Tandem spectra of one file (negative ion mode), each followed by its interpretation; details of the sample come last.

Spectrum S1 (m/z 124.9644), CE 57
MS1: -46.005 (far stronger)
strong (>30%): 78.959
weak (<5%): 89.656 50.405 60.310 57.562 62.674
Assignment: Tentative composition CH2O5P-. This ion alone may not settle the call. Confidence 0.84. RT 550 s.
Peak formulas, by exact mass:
- 78.959 = O3P- loss of CH2O2

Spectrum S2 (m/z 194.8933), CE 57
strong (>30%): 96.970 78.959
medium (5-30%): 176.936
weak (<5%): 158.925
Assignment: Likely inorganic or metal-containing ion. Confidence 0.80. The spectrum may be mixed. RT 550 s.

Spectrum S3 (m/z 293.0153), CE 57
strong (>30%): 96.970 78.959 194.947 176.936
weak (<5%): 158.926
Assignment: Likely inorganic or metal-containing ion. Confidence 0.80. The spectrum may be mixed. RT 550 s.

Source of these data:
Sample origin: Homo sapiens; Rickettsia parkeri
Acquired on: Thermo Q Exactive HF hybrid Orbitrap
Strain: A549
Treatment: Rickettsia parkeri infection
Time: 4 days
Material: A549 cells
Run details: genotype: Rickettsia parkeri & human
Project: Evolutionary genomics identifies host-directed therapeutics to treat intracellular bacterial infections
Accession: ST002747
